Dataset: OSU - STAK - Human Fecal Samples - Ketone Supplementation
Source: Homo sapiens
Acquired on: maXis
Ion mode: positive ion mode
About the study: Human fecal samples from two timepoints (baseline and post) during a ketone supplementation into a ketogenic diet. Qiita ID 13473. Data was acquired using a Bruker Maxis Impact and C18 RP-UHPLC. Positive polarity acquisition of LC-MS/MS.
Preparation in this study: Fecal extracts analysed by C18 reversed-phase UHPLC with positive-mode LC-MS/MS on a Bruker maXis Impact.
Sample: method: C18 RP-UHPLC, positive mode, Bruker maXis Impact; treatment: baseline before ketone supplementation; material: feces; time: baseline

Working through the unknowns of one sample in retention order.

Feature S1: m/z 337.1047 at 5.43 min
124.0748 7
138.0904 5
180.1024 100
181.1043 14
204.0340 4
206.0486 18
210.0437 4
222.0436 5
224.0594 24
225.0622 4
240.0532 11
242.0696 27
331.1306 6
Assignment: Composition C18H18NaO5+; not identified further. This ion alone may not settle the call. Much of the strong signal is not assigned to this ion.

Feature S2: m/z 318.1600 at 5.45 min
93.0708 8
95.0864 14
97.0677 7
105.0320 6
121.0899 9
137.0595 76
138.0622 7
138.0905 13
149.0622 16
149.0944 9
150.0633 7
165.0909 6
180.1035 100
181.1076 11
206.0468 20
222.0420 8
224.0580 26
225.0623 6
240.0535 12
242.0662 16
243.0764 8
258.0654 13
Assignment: By mass alone: 95.0864 C7H11+, 93.0708 C7H9+. No formula scored well. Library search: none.

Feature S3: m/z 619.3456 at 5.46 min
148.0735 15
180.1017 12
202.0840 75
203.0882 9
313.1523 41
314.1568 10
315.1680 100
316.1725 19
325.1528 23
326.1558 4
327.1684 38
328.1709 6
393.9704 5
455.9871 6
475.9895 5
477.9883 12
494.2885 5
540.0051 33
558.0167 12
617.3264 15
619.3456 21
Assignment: Likely Stercobilinogen, CCC1C(=O)NC(Cc2[nH]c(Cc3[nH]c(CC4NC(=O)C(C)C4CC)c(C)c3CCC(=O)O)c(CCC(=O)O)c2C)C1C (C33H48N4O6, [M+Na]+). A better scan would help confirm this.
Peaks:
- m/z 148.0735 C7H11NNaO+
- m/z 180.1017 C10H14NO2+
- m/z 619.3456 C33H48N4NaO6+ precursor
Candidates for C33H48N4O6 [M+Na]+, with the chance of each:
- Stercobilinogen, CCC1C(=O)NC(Cc2[nH]c(Cc3[nH]c(CC4NC(=O)C(C)C4CC)c(C)c3CCC(=O)O)c(CCC(=O)O)c2C)C1C, p=70%
- other, p=30%

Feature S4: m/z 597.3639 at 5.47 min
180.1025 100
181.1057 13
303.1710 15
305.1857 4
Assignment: Tentatively Stercobilinogen, CCC1C(=O)NC(Cc2[nH]c(Cc3[nH]c(CC4NC(=O)C(C)C4CC)c(C)c3CCC(=O)O)c(CCC(=O)O)c2C)C1C (C33H48N4O6, [M+H]+). Class: Tetrapyrroles and derivatives.
Peaks:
- m/z 180.1025 C10H14NO2+
- m/z 303.1710 C17H23N2O3+
- m/z 305.1857 C17H25N2O3+
Candidates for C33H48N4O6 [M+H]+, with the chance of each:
- Stercobilinogen, CCC1C(=O)NC(Cc2[nH]c(Cc3[nH]c(CC4NC(=O)C(C)C4CC)c(C)c3CCC(=O)O)c(CCC(=O)O)c2C)C1C, p=70%
- other, p=30%

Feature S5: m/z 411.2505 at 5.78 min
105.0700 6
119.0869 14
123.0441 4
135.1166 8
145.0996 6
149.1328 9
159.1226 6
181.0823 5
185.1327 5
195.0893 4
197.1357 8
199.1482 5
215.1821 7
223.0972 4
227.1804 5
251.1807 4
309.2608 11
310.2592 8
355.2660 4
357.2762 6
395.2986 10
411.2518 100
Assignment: Tentative composition C24H36NaO4+. A better scan would help confirm this.
Peaks:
- m/z 105.0700 C8H9+
- m/z 119.0869 C9H11+
- m/z 123.0441 C7H7O2+
- m/z 135.1166 C10H15+
- m/z 149.1328 C11H17+
- m/z 185.1327 C14H17+
- m/z 199.1482 C15H19+
- m/z 223.0972 C12H15O4+
- m/z 227.1804 C17H23+
- m/z 251.1807 C19H23+
- m/z 309.2608 C23H33+
- m/z 411.2518 C24H36NaO4+ precursor
Candidates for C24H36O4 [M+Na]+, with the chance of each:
- CC(=O)C12OC(C)(C)OC1CC1C3CC=C4CC(O)CCC4(C)C3CCC12C, p=7%
- CC(=O)OCC(=O)C1C(C)CC2C3CC=C4CC(O)CCC4(C)C3CCC21C, p=4%
- other, p=89%

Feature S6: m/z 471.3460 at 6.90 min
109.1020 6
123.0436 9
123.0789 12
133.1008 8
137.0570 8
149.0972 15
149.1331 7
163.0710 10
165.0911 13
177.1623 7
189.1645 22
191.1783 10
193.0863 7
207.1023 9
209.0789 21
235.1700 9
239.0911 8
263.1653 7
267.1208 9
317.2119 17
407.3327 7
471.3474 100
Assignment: Tentative composition C30H47O4+.
Peaks:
- m/z 109.1020 C8H13+
- m/z 123.0436 C7H7O2+
- m/z 133.1008 C10H13+
- m/z 149.0972 C10H13O+
- m/z 149.1331 C11H17+
- m/z 165.0911 C10H13O2+
- m/z 189.1645 C14H21+
- m/z 191.1783 C14H23+
- m/z 193.0863 C11H13O3+
- m/z 207.1023 C12H15O3+
- m/z 235.1700 C15H23O2+
- m/z 263.1653 C16H23O3+
- m/z 317.2119 C20H29O3+
- m/z 407.3327 C29H43O+
- m/z 471.3474 C30H47O4+ precursor
Candidates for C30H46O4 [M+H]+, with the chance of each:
- enoxolone, CC1(C(=O)O)CCC2(C)CCC3(C)C(=CC(=O)C4C5(C)CCC(O)C(C)(C)C5CCC43C)C2C1, p=28%
- Obtusilin, CC1CCC2(C(=O)O)CCC3(C)C(=CC(=O)C4C5(C)CCC(O)C(C)(C)C5CCC43C)C2C1C, p=3%
- CC1(C)CCC2(C(=O)O)CCC3(C)C(=CC(=O)C4C5(C)CCC(O)C(C)(C)C5CCC43C)C2C1, p=3%
- CC1(OC=O)CCC2(C)CCC3(C)C(=CC(=O)C4C5(C)CCC(O)C(C)(C)C5CCC43C)C2C1, p=3%
- other, p=63%

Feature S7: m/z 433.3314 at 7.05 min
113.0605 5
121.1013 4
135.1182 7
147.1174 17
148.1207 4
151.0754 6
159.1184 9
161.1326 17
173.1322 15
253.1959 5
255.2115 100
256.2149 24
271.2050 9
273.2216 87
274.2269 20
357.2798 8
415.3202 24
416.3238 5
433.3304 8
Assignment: [M+H]+ of C27H44O4; a weak lead is Barbourgenin, CC1C2C(CC3C4CCC5CC(O)CCC5(C)C4CCC32C)OC12CCC(CO)CO2 or something close to it.
Peaks:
- m/z 113.0605 C6H9O2+
- m/z 121.1013 C9H13+
- m/z 135.1182 C10H15+
- m/z 147.1174 C11H15+
- m/z 151.0754 C9H11O2+
- m/z 159.1184 C12H15+
- m/z 161.1326 C12H17+
- m/z 173.1322 C13H17+
- m/z 255.2115 C19H27+
- m/z 271.2050 C19H27O+
- m/z 273.2216 C19H29O+
- m/z 357.2798 C24H37O2+
- m/z 415.3202 C27H43O3+
- m/z 433.3304 C27H45O4+ precursor

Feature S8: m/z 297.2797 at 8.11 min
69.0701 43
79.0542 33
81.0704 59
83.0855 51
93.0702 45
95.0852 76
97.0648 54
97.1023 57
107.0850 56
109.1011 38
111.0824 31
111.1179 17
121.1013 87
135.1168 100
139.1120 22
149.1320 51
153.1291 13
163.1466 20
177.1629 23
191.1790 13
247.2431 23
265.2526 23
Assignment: Ion C19H37O2+, likely [M+H]+ of C19H36O2; structure open. Class: Fatty Acyls.
Peaks:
- m/z 69.0701 C5H9+
- m/z 79.0542 C6H7+
- m/z 81.0704 C6H9+
- m/z 83.0855 C6H11+
- m/z 93.0702 C7H9+
- m/z 95.0852 C7H11+
- m/z 97.0648 C6H9O+
- m/z 97.1023 C7H13+
- m/z 107.0850 C8H11+
- m/z 109.1011 C8H13+
- m/z 111.1179 C8H15+
- m/z 121.1013 C9H13+
- m/z 135.1168 C10H15+
- m/z 139.1120 C9H15O+
- m/z 149.1320 C11H17+
- m/z 247.2431 C18H31+
- m/z 265.2526 C18H33O+

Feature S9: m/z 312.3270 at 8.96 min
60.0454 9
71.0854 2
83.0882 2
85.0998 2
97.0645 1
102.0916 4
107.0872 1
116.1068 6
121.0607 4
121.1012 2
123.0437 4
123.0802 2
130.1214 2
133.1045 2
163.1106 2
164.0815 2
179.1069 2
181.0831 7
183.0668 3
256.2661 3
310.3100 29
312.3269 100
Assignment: Ion C20H42NO+, likely [M+H]+ of C20H41NO; structure open.

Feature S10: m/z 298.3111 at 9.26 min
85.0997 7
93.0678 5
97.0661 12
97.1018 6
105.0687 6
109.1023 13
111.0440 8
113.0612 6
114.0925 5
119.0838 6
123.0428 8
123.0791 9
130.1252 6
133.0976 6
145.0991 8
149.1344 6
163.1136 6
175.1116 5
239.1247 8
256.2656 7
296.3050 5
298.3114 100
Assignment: Ion C19H40NO+, likely [M+H]+ of C19H39NO; structure open.

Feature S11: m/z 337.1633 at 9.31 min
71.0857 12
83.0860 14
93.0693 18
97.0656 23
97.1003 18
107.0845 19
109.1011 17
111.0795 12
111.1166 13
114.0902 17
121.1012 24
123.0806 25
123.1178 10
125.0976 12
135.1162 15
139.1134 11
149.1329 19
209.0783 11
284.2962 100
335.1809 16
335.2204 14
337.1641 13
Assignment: Tentative composition C18H25O6+. The call may need more than this one scan.
Peaks:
- m/z 71.0857 C5H11+
- m/z 83.0860 C6H11+
- m/z 93.0693 C7H9+
- m/z 97.0656 C6H9O+
- m/z 97.1003 C7H13+
- m/z 107.0845 C8H11+
- m/z 109.1011 C8H13+
- m/z 111.0795 C7H11O+
- m/z 111.1166 C8H15+
- m/z 121.1012 C9H13+
- m/z 123.0806 C8H11O+
- m/z 123.1178 C9H15+
- m/z 125.0976 C8H13O+
- m/z 135.1162 C10H15+
- m/z 149.1329 C11H17+
- m/z 337.1641 C18H25O6+ precursor

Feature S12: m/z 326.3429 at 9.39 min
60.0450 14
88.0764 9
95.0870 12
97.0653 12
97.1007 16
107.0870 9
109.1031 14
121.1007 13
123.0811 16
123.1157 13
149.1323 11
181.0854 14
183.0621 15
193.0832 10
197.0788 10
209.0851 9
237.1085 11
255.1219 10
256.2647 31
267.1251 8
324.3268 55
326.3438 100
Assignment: Tentative composition C21H44NO+. A better scan would help confirm this.

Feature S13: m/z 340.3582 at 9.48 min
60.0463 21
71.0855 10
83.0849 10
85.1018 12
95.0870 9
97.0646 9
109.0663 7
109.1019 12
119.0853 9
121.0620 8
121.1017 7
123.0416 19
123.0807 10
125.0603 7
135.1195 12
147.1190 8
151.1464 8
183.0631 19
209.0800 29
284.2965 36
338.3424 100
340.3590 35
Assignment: Ion C22H46NO+, likely [M+H]+ of C22H45NO; structure open.

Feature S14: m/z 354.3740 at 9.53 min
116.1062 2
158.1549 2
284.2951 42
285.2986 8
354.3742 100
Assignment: Ion C23H48NO+, likely [M+H]+ of C23H47NO; structure open. Class: Fatty Acyls.
Peaks:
- m/z 116.1062 C6H14NO+
- m/z 158.1549 C9H20NO+
- m/z 284.2951 C18H38NO+
- m/z 354.3742 C23H48NO+ precursor
Candidates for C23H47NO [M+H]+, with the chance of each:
- amylamine-C18:0, CCCCCCCCCCCCCCCCCC(=O)NCCCCC, p=30%
- N-(3-methylbutyl)octadecanamide, CCCCCCCCCCCCCCCCCC(=O)NCCC(C)C, p=14%
- CCCCCNC(=O)CCCCCCCCCCCCCCC(C)C (in silico), p=5%
- CCCCCCCCCCCCCCCCCC(=O)NCC(C)CC (in silico), p=4%
- other, p=47%

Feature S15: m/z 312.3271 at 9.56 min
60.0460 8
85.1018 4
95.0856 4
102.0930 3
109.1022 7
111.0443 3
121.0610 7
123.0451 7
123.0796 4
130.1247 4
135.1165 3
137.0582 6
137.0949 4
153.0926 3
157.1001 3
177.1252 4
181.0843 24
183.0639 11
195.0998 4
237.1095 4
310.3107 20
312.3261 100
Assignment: Ion C20H42NO+, likely [M+H]+ of C20H41NO; structure open.

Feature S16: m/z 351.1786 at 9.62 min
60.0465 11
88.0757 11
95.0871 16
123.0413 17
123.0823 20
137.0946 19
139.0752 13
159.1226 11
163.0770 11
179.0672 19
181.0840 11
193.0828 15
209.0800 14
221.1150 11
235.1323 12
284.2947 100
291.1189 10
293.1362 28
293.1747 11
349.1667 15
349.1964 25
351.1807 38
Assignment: Tentative composition C17H28NaO6+. A better scan would help confirm this.
Peaks:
- m/z 95.0871 C7H11+
- m/z 123.0413 C5H8NaO2+
- m/z 137.0946 C7H14NaO+
- m/z 139.0752 C8H11O2+
- m/z 163.0770 C10H11O2+
- m/z 179.0672 C8H12NaO3+
- m/z 181.0840 C8H14NaO3+
- m/z 193.0828 C9H14NaO3+
- m/z 221.1150 C11H18NaO3+
- m/z 291.1189 C14H20NaO5+
- m/z 293.1362 C14H22NaO5+
- m/z 351.1807 C17H28NaO6+ precursor

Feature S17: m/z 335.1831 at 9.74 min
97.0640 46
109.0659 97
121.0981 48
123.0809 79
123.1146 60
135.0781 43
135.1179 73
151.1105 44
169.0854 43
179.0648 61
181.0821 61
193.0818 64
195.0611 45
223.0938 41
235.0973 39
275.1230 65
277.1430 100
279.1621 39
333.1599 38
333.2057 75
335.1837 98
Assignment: Tentative composition C17H28NaO5+. A better scan would help confirm this.

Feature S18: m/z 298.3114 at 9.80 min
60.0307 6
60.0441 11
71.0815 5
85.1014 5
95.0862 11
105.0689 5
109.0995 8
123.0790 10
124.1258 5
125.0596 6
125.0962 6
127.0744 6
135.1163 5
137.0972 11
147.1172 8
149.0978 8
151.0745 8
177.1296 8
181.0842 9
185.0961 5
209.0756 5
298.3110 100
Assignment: Ion C19H40NO+, likely [M+H]+ of C19H39NO; structure open.

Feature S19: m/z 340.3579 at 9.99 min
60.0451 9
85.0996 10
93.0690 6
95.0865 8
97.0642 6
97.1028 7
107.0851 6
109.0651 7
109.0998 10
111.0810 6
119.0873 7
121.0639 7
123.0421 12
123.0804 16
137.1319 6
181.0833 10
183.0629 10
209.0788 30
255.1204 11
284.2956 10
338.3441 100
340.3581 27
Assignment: Composition C22H46NO+; not identified further.

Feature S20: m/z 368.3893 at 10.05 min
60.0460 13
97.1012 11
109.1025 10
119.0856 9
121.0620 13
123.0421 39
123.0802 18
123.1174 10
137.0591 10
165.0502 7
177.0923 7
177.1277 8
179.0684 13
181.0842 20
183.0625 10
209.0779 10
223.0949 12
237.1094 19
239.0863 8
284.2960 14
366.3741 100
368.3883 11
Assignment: By mass alone: 123.1174 C9H15+, 119.0856 C9H11+, 109.1025 C8H13+, 97.1012 C7H13+. No formula scored well. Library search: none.

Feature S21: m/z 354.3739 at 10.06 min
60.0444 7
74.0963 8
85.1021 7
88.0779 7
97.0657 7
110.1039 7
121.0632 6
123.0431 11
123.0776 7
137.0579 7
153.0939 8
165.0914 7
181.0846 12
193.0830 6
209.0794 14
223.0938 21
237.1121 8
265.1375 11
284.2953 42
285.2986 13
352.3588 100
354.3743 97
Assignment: Tentative composition C23H48NO+.

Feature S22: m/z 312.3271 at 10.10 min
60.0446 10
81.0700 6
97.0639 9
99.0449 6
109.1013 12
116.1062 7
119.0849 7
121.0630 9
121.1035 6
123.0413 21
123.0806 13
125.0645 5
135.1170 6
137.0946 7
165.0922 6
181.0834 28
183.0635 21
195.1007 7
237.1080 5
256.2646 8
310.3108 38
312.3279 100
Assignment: Tentative composition C20H42NO+. A better scan would help confirm this.
